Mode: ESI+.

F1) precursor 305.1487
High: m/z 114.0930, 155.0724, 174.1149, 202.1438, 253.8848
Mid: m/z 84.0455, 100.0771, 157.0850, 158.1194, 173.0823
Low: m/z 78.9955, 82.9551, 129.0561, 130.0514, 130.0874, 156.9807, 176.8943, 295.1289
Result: By mass alone: 130.0874 C6H12NO2+, 100.0771 C5H10NO+, 84.0455 C4H6NO+. Retention time: 103 s.

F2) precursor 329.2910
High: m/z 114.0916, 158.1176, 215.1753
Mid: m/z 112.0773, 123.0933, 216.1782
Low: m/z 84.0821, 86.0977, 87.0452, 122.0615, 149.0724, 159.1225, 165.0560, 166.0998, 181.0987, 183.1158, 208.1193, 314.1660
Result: By mass alone: 86.0977 C5H12N+, 84.0821 C5H10N+. Ranked ion formulas (unconfirmed): C17H37N4O2+ (62% of fragment height). Retention time: 103 s.

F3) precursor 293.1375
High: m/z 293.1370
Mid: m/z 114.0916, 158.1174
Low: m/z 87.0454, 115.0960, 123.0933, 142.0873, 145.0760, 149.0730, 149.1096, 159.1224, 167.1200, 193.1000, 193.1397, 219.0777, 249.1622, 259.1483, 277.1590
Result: Likely formula C15H18N4O ([M+Na]+, ion C15H18N4NaO+). This ion alone may not settle the call. Confidence 0.70. Retention time: 96 s.
Fragment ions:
  293.1370 C15H18N4NaO+ (precursor)
  114.0916 C6H12NO+

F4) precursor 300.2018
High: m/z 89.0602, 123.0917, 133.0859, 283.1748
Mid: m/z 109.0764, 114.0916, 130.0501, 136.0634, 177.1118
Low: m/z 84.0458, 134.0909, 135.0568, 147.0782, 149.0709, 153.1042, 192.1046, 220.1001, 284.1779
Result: Likely Hexaethylene glycol, OCCOCCOCCOCCOCCOCCO (C12H26O7, [M+NH4]+). Confidence 0.82. Retention time: 99 s.
Fragment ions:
  283.1748 C12H27O7+
  133.0859 C6H13O3+ from *CCOCCOCCO
  89.0602 C4H9O2+ from *CCOCCO
Candidates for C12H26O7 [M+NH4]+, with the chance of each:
  Hexaethylene glycol, OCCOCCOCCOCCOCCOCCO: 0.82
  none of these: 0.18

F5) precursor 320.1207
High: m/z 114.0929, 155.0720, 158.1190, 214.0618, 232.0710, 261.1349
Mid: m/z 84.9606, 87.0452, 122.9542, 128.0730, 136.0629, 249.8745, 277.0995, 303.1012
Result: By mass alone: 114.0929 C6H12NO+, 87.0452 C4H7O2+. Retention time: 95 s.

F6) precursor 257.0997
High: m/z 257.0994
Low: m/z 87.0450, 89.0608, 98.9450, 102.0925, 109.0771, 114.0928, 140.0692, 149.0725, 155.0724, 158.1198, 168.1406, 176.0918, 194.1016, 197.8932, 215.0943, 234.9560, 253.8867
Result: Ion formula C10H18NaO6+; adduct and structure open. This ion alone may not settle the call. Retention time: 100 s.

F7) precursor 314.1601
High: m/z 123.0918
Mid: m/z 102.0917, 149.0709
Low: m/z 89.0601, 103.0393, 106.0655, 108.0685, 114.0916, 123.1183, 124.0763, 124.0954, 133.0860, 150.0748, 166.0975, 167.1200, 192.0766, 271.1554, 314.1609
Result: By mass alone: 123.1183 C9H15+, 123.0918 C7H11N2+. Retention time: 98 s.

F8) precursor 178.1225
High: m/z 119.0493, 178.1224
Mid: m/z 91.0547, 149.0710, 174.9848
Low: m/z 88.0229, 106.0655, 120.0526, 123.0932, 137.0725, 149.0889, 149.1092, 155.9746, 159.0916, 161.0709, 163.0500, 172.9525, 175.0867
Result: Ion formula C11H16NO+; adduct and structure open. Retention time: 92 s.

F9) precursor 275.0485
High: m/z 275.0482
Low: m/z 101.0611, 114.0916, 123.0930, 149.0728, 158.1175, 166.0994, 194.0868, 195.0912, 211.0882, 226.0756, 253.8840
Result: Ion formula C13H11N2O3S+; adduct and structure open. Retention time: 98 s.

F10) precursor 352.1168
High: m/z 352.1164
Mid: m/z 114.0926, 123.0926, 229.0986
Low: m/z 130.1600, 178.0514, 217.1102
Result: By mass alone: 130.1600 C8H20N+, 123.0926 C7H11N2+, 114.0926 C6H12NO+. Retention time: 102 s.

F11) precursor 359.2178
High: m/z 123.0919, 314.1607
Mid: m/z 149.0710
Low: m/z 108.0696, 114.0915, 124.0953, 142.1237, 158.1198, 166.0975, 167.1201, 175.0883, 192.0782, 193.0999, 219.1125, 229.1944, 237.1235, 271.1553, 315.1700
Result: Tentative composition C18H27N6O2+. Confidence 0.65. Retention time: 100 s.
Fragment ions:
  314.1607 C16H20N5O2+
  271.1553 C15H19N4O+
  219.1125 C12H15N2O2+
  166.0975 C8H12N3O+
  149.0710 C8H9N2O+
  123.0919 C7H11N2+
  114.0915 C6H12NO+

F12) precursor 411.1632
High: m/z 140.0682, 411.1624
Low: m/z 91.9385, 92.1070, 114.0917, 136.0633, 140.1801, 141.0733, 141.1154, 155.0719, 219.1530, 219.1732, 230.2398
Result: Ion formula C18H28NaO9+; adduct and structure open. This ion alone may not settle the call. Retention time: 97 s.

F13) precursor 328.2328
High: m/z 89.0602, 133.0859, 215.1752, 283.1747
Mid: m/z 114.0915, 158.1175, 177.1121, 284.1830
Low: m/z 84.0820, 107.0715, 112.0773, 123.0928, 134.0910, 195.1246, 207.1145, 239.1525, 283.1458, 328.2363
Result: Tentative composition C14H34NO7+. Likely class: Organooxygen compounds. This scan alone may not settle the call. Confidence 0.84. Retention time: 97 s.
Fragment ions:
  328.2363 C14H34NO7+ (precursor)
  283.1747 C12H27O7+
  177.1121 C8H17O4+
  158.1175 C8H16NO2+
  133.0859 C6H13O3+
  89.0602 C4H9O2+

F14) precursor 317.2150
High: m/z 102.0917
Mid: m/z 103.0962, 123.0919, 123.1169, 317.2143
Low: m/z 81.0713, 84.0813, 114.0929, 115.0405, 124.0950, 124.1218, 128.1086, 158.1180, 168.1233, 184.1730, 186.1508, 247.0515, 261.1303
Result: Likely formula C16H29NO5 ([M+H]+, ion C16H30NO5+). What was isolated is the M+1 isotope of that ion. Confidence 0.79. Retention time: 102 s.

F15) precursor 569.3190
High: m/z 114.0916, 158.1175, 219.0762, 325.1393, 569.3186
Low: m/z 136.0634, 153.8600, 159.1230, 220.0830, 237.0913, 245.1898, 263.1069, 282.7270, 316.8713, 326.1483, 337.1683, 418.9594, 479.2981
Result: Tentative composition C27H45N4O9+. Confidence 0.50. Retention time: 101 s.
Fragment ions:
  569.3186 C27H45N4O9+ (precursor)
  325.1393 C15H21N2O6+
  245.1898 C17H25O+
  220.0830 C8H14NO6+
  219.0762 C11H11N2O3+
  158.1175 C8H16NO2+
  114.0916 C6H12NO+

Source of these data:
Source: Homo sapiens
Mass spectrometer: Q Exactive
Study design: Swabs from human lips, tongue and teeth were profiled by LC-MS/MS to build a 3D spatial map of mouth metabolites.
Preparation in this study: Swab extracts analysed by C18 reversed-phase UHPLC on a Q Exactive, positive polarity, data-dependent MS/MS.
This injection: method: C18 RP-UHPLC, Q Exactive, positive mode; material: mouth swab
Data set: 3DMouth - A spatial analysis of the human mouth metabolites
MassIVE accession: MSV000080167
